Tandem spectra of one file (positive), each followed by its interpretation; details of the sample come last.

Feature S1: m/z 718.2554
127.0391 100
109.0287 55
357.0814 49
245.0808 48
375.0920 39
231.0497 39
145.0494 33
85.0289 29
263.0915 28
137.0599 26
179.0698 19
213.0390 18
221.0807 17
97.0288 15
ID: Likely formula C31H40O18 ([M+NH4]+, ion C31H44NO18+). RT = 4.1 min.
Peak formulas, by exact mass: 375.0920 C15H19O11+; 357.0814 C15H17O10+; 263.0915 C14H15O5+; 245.0808 C14H13O4+; 231.0497 C9H11O7+; 221.0807 C12H13O4+; 213.0390 C9H9O6+; 179.0698 C10H11O3+; 145.0494 C6H9O4+; 137.0599 C8H9O2+; 127.0391 C6H7O3+; 109.0287 C6H5O2+; 97.0288 C5H5O2+; 85.0289 C4H5O2+

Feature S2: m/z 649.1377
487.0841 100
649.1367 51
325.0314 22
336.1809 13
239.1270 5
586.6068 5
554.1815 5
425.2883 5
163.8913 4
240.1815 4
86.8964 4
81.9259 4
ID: [M+Na]+ of C27H30O17; probably Quercetin-3,4'-O-di-beta-glucoside, O=c1c(OC2OC(CO)C(O)C(O)C2O)c(-c2ccc(OC3OC(CO)C(O)C(O)C3O)c(O)c2)oc2cc(O)cc(O)c12 or a near isomer. RT = 3.8 min.
Peak formulas, by exact mass: 649.1367 C27H30NaO17+ precursor; 487.0841 C21H20NaO12+; 325.0314 C15H10NaO7+; 239.1270 C13H19O4+
Chance of each structure for C27H30O17 [M+Na]+: q-Gal-glu, O=c1c(OC2OC(CO)C(O)C(O)C2O)c(-c2ccc(O)c(O)c2)oc2cc(OC3OC(CO)C(O)C(O)C3O)cc(O)c12: 26%; Quercetin-3,4'-O-di-beta-glucoside, O=c1c(OC2OC(CO)C(O)C(O)C2O)c(-c2ccc(OC3OC(CO)C(O)C(O)C3O)c(O)c2)oc2cc(O)cc(O)c12: 6%; Quercetin 7,4'-diglucoside, O=c1c(O)c(-c2ccc(OC3OC(CO)C(O)C(O)C3O)c(O)c2)oc2cc(OC3OC(CO)C(O)C(O)C3O)cc(O)c12: 6%; O=c1c(O)c(-c2ccc(OC3OC(CO)C(O)C(O)C3O)c(O)c2)oc2cc(O)cc(OC3OC(CO)C(O)C(O)C3O)c12: 4%; O=c1c(OC2OC(C(O)CO)C(O)C2O)c(-c2ccc(OC3OC(CO)C(O)C(O)C3O)c(O)c2)oc2cc(O)cc(O)c12: 3%; not listed: 55%

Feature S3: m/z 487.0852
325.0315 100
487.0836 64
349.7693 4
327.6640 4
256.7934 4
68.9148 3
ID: Tentative composition C21H20NaO12+. RT = 4.3 min.
Peak formulas, by exact mass: 487.0836 C21H20NaO12+ precursor; 325.0315 C15H10NaO7+
Chance of each structure for C21H20O12 [M+Na]+: Bractein, O=C1C(=Cc2cc(O)c(O)c(O)c2)Oc2cc(O)cc(OC3OC(CO)C(O)C(O)C3O)c21: 26%; Bracteatin 6-O-glucoside, O=C1C(=Cc2cc(O)c(O)c(O)c2)Oc2cc(OC3OC(CO)C(O)C(O)C3O)cc(O)c21: 6%; not listed: 68%

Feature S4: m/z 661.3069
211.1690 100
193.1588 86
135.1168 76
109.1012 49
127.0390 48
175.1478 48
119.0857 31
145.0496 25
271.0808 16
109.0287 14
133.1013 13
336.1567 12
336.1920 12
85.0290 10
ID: Likely formula C31H48O15 ([M+H]+, ion C31H49O15+). RT = 4.7 min.
Peak formulas, by exact mass: 336.1920 C19H28O5+•; 336.1567 C18H24O6+•; 271.0808 C12H15O7+; 211.1690 C13H23O2+; 193.1588 C13H21O+; 175.1478 C13H19+; 145.0496 C6H9O4+; 135.1168 C10H15+; 133.1013 C10H13+; 127.0390 C6H7O3+; 119.0857 C9H11+; 109.1012 C8H13+; 109.0287 C6H5O2+; 85.0290 C4H5O2+

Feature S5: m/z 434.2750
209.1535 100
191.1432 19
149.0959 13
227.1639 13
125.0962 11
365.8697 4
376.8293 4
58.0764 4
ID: Likely formula C21H36O8 ([M+NH4]+, ion C21H40NO8+). RT = 4.0 min.
Peak formulas, by exact mass: 227.1639 C13H23O3+; 209.1535 C13H21O2+; 191.1432 C13H19O+; 149.0959 C10H13O+; 125.0962 C8H13O+

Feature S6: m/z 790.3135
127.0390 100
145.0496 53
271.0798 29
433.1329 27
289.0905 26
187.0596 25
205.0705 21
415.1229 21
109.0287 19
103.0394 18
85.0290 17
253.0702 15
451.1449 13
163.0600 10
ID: Tentative composition C35H52NO19+. RT = 4.4 min.
Peak formulas, by exact mass: 451.1449 C18H27O13+; 433.1329 C18H25O12+; 415.1229 C18H23O11+; 253.0702 C12H13O6+; 205.0705 C8H13O6+; 187.0596 C8H11O5+; 163.0600 C6H11O5+; 145.0496 C6H9O4+; 127.0390 C6H7O3+; 109.0287 C6H5O2+; 103.0394 C4H7O3+; 85.0290 C4H5O2+

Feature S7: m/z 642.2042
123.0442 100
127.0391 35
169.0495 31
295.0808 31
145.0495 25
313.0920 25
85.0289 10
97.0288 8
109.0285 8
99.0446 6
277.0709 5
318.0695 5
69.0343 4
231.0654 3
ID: Likely formula C28H32O16 ([M+NH4]+, ion C28H36NO16+). RT = 4.5 min.
Peak formulas, by exact mass: 313.0920 C14H17O8+; 295.0808 C14H15O7+; 277.0709 C14H13O6+; 169.0495 C8H9O4+; 145.0495 C6H9O4+; 127.0391 C6H7O3+; 123.0442 C7H7O2+; 109.0285 C6H5O2+; 99.0446 C5H7O2+; 97.0288 C5H5O2+; 85.0289 C4H5O2+

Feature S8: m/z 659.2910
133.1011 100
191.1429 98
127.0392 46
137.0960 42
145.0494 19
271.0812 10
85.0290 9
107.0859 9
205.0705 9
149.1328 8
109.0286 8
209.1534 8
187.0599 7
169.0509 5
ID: Likely formula C31H46O15 ([M+H]+, ion C31H47O15+). RT = 4.6 min.
Peak formulas, by exact mass: 271.0812 C12H15O7+; 209.1534 C13H21O2+; 205.0705 C8H13O6+; 191.1429 C13H19O+; 187.0599 C8H11O5+; 149.1328 C11H17+; 145.0494 C6H9O4+; 137.0960 C9H13O+; 133.1011 C10H13+; 127.0392 C6H7O3+; 109.0286 C6H5O2+; 107.0859 C8H11+; 85.0290 C4H5O2+

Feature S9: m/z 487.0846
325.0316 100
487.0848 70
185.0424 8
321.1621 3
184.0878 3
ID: Tentatively Quercimeritrin, O=c1c(O)c(-c2ccc(O)c(O)c2)oc2cc(OC3OC(CO)C(O)C(O)C3O)cc(O)c12 or a related isomer (C21H20O12, [M+Na]+). RT = 4.3 min.
Peak formulas, by exact mass: 487.0848 C21H20NaO12+ precursor; 325.0316 C15H10NaO7+; 185.0424 C6H10NaO5+
Chance of each structure for C21H20O12 [M+Na]+: 6-Hydroxyluteolin 7-glucoside, O=c1cc(-c2ccc(O)c(O)c2)oc2cc(OC3OC(CO)C(O)C(O)C3O)c(O)c(O)c12: 16%; Quercimeritrin, O=c1c(O)c(-c2ccc(O)c(O)c2)oc2cc(OC3OC(CO)C(O)C(O)C3O)cc(O)c12: 4%; O=c1c(O)c(-c2ccc(O)c(O)c2)oc2cc(O)cc(OC3OC(CO)C(O)C(O)C3O)c12: 3%; 6-Hydroxykaempferol 7-O-, O=c1c(O)c(-c2ccc(O)cc2)oc2cc(OC3OC(CO)C(O)C(O)C3O)c(O)c(O)c12: 3%; Hypolaetin-8-glucoside, O=c1cc(-c2ccc(O)c(O)c2)oc2c(OC3OC(CO)C(O)C(O)C3O)c(O)cc(O)c12: 3%; not listed: 71%

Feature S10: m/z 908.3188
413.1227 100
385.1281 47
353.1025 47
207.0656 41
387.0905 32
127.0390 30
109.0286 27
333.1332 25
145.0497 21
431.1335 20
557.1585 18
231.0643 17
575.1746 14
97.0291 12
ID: Likely formula C42H50O21 ([M+NH4]+, ion C42H54NO21+). RT = 4.8 min.
Peak formulas, by exact mass: 575.1746 C28H31O13+; 557.1585 C17H33O20+; 431.1335 C22H23O9+; 413.1227 C22H21O8+; 387.0905 C16H19O11+; 385.1281 C21H21O7+; 353.1025 C20H17O6+; 333.1332 C18H21O6+; 231.0643 C13H11O4+; 207.0656 C11H11O4+; 145.0497 C6H9O4+; 127.0390 C6H7O3+; 109.0286 C6H5O2+; 97.0291 C5H5O2+

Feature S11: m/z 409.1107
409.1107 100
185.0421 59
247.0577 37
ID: Tentatively Sinapoylhexoside, COc1cc(C=CC(=O)OC2OC(CO)C(O)C(O)C2O)cc(OC)c1O or a related isomer (C17H22O10, [M+Na]+). RT = 3.9 min.
Peak formulas, by exact mass: 409.1107 C17H22NaO10+ precursor; 247.0577 C11H12NaO5+; 185.0421 C6H10NaO5+
Chance of each structure for C17H22O10 [M+Na]+: Sinapoylhexoside, COc1cc(C=CC(=O)OC2OC(CO)C(O)C(O)C2O)cc(OC)c1O: 13%; Sinapic acid O-glucoside, COc1cc(C=CC(=O)O)cc(OC)c1OC1OC(CO)C(O)C(O)C1O: 7%; not listed: 80%

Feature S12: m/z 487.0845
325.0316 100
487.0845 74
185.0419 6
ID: Tentatively Hyperoside, O=c1c(OC2OC(CO)C(O)C(O)C2O)c(-c2ccc(O)c(O)c2)oc2cc(O)cc(O)c12 or a related isomer (C21H20O12, [M+Na]+). Class: Flavonoids. RT = 4.3 min.
Peak formulas, by exact mass: 487.0845 C21H20NaO12+ precursor; 325.0316 C15H10NaO7+; 185.0419 C6H10NaO5+
Chance of each structure for C21H20O12 [M+Na]+: Hyperoside, O=c1c(OC2OC(CO)C(O)C(O)C2O)c(-c2ccc(O)c(O)c2)oc2cc(O)cc(O)c12: 61%; Isoquercitroside, O=c1c(OC2OC(C(O)CO)C(O)C2O)c(-c2ccc(O)c(O)c2)oc2cc(O)cc(O)c12: 8%; not listed: 31%

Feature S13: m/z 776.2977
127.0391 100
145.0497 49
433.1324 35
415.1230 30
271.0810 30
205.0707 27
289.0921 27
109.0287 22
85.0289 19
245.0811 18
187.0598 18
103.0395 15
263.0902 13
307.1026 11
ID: Likely formula C34H46O19 ([M+NH4]+, ion C34H50NO19+). RT = 4.0 min.
Peak formulas, by exact mass: 433.1324 C18H25O12+; 415.1230 C18H23O11+; 307.1026 C12H19O9+; 289.0921 C12H17O8+; 271.0810 C12H15O7+; 245.0811 C14H13O4+; 205.0707 C8H13O6+; 187.0598 C8H11O5+; 145.0497 C6H9O4+; 127.0391 C6H7O3+; 109.0287 C6H5O2+; 103.0395 C4H7O3+; 85.0289 C4H5O2+

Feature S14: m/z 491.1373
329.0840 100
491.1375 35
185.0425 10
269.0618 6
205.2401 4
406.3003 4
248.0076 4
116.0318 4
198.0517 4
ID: Tentative composition C18H28NaO14+. RT = 3.7 min.
Peak formulas, by exact mass: 491.1375 C18H28NaO14+ precursor; 329.0840 C12H18NaO9+; 185.0425 C6H10NaO5+

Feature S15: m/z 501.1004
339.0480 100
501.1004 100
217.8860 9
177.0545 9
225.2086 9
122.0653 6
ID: Likely formula C22H22O12 ([M+Na]+, ion C22H22NaO12+). RT = 4.6 min.
Peak formulas, by exact mass: 501.1004 C22H22NaO12+ precursor; 339.0480 C16H12NaO7+; 177.0545 C10H9O3+

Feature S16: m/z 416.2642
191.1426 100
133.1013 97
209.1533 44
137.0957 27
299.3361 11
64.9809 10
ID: Likely formula C21H34O7 ([M+NH4]+, ion C21H38NO7+). RT = 4.7 min.
Peak formulas, by exact mass: 209.1533 C13H21O2+; 191.1426 C13H19O+; 137.0957 C9H13O+; 133.1013 C10H13+

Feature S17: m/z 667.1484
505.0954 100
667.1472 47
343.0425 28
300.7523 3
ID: Tentative composition C27H32NaO18+. RT = 3.7 min.
Peak formulas, by exact mass: 667.1472 C27H32NaO18+ precursor; 505.0954 C21H22NaO13+; 343.0425 C15H12NaO8+
Chance of each structure for C27H32O18 [M+Na]+: O=C1c2c(O)cc(O)cc2OC(c2cc(O)c(O)c(O)c2)C1OC1OC(CO)C(OC2OC(CO)C(O)C(O)C2O)C(O)C1O: 11%; not listed: 89%

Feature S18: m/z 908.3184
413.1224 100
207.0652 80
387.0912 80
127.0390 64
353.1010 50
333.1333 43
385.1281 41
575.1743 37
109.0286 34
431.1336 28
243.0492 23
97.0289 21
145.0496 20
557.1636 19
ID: Likely formula C42H50O21 ([M+NH4]+, ion C42H54NO21+). RT = 4.8 min.
Peak formulas, by exact mass: 575.1743 C28H31O13+; 557.1636 C28H29O12+; 431.1336 C22H23O9+; 413.1224 C22H21O8+; 387.0912 C16H19O11+; 385.1281 C21H21O7+; 353.1010 C20H17O6+; 333.1333 C18H21O6+; 243.0492 C10H11O7+; 207.0652 C11H11O4+; 145.0496 C6H9O4+; 127.0390 C6H7O3+; 109.0286 C6H5O2+; 97.0289 C5H5O2+

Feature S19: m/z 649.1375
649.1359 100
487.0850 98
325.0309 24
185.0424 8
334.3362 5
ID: Tentatively q-Gal-glu, O=c1c(OC2OC(CO)C(O)C(O)C2O)c(-c2ccc(O)c(O)c2)oc2cc(OC3OC(CO)C(O)C(O)C3O)cc(O)c12 or a related isomer (C27H30O17, [M+Na]+). RT = 4.1 min.
Peak formulas, by exact mass: 649.1359 C27H30NaO17+ precursor; 487.0850 C21H20NaO12+; 325.0309 C15H10NaO7+; 185.0424 C6H10NaO5+

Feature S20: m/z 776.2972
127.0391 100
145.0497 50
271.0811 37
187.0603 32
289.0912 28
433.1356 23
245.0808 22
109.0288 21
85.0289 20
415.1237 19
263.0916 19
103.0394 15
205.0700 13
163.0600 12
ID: Likely formula C34H46O19 ([M+NH4]+, ion C34H50NO19+). RT = 4.1 min.
Peak formulas, by exact mass: 433.1356 C18H25O12+; 415.1237 C18H23O11+; 289.0912 C12H17O8+; 271.0811 C12H15O7+; 263.0916 C14H15O5+; 245.0808 C14H13O4+; 205.0700 C8H13O6+; 187.0603 C8H11O5+; 163.0600 C6H11O5+; 145.0497 C6H9O4+; 127.0391 C6H7O3+; 109.0288 C6H5O2+; 103.0394 C4H7O3+; 85.0289 C4H5O2+

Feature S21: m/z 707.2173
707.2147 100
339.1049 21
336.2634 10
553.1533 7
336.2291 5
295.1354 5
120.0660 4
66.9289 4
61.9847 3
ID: Composition C33H39O17+; not identified further. A better scan would help confirm this. RT = 4.5 min

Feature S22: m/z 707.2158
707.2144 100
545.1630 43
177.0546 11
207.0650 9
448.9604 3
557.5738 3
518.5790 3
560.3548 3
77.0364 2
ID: Tentative composition C31H40NaO17+. RT = 4.4 min.
Peak formulas, by exact mass: 707.2144 C31H40NaO17+ precursor; 545.1630 C25H30NaO12+; 207.0650 C11H11O4+; 177.0546 C10H9O3+

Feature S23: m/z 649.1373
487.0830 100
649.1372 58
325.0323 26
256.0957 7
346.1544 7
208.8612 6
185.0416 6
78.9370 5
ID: Tentatively q-Gal-glu, O=c1c(OC2OC(CO)C(O)C(O)C2O)c(-c2ccc(O)c(O)c2)oc2cc(OC3OC(CO)C(O)C(O)C3O)cc(O)c12 or a related isomer (C27H30O17, [M+Na]+). RT = 3.8 min.
Peak formulas, by exact mass: 649.1372 C27H30NaO17+ precursor; 487.0830 C21H20NaO12+; 325.0323 C15H10NaO7+; 185.0416 C6H10NaO5+

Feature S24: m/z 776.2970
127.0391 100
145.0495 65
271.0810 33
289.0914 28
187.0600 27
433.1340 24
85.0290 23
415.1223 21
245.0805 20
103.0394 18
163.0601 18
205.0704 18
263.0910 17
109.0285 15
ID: Likely formula C34H46O19 ([M+NH4]+, ion C34H50NO19+). RT = 4.1 min.
Peak formulas, by exact mass: 433.1340 C18H25O12+; 415.1223 C18H23O11+; 289.0914 C12H17O8+; 271.0810 C12H15O7+; 263.0910 C14H15O5+; 245.0805 C14H13O4+; 205.0704 C8H13O6+; 187.0600 C8H11O5+; 163.0601 C6H11O5+; 145.0495 C6H9O4+; 127.0391 C6H7O3+; 109.0285 C6H5O2+; 103.0394 C4H7O3+; 85.0290 C4H5O2+

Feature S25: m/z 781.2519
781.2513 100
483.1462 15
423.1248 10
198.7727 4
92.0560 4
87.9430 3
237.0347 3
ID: Tentative composition C34H46NaO19+. RT = 4.1 min.
Peak formulas, by exact mass: 781.2513 C34H46NaO19+ precursor; 483.1462 C20H28NaO12+

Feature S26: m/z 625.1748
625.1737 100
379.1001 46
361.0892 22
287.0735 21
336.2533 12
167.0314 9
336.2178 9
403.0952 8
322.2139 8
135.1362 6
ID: Likely formula C26H34O16 ([M+Na]+, ion C26H34NaO16+). RT = 4.5 min.
Peak formulas, by exact mass: 625.1737 C26H34NaO16+ precursor; 379.1001 C16H20NaO9+; 361.0892 C16H18NaO8+; 322.2139 C19H30O4+•; 287.0735 C10H16NaO8+; 167.0314 C6H8NaO4+

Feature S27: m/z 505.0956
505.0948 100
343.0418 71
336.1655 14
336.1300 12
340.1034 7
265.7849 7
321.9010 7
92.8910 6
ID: Tentative composition C21H22NaO13+. RT = 3.8 min.
Peak formulas, by exact mass: 505.0948 C21H22NaO13+ precursor; 343.0418 C15H12NaO8+

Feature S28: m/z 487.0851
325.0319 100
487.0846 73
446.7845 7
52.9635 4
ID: Likely formula C21H20O12 ([M+Na]+, ion C21H20NaO12+). RT = 4.3 min.
Peak formulas, by exact mass: 487.0846 C21H20NaO12+ precursor; 325.0319 C15H10NaO7+
Chance of each structure for C21H20O12 [M+Na]+: Bractein, O=C1C(=Cc2cc(O)c(O)c(O)c2)Oc2cc(O)cc(OC3OC(CO)C(O)C(O)C3O)c21: 37%; Bracteatin 6-O-glucoside, O=C1C(=Cc2cc(O)c(O)c(O)c2)Oc2cc(OC3OC(CO)C(O)C(O)C3O)cc(O)c21: 12%; not listed: 51%

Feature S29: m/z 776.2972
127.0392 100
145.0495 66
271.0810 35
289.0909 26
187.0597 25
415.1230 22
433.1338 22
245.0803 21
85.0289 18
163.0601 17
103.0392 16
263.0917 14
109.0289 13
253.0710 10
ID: Likely formula C34H46O19 ([M+NH4]+, ion C34H50NO19+). RT = 4.1 min.
Peak formulas, by exact mass: 433.1338 C18H25O12+; 415.1230 C18H23O11+; 289.0909 C12H17O8+; 271.0810 C12H15O7+; 263.0917 C14H15O5+; 253.0710 C12H13O6+; 245.0803 C14H13O4+; 187.0597 C8H11O5+; 163.0601 C6H11O5+; 145.0495 C6H9O4+; 127.0392 C6H7O3+; 109.0289 C6H5O2+; 103.0392 C4H7O3+; 85.0289 C4H5O2+

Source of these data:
Source: Canistrum seidelianum
Instrument: Orbitrap Fusion
This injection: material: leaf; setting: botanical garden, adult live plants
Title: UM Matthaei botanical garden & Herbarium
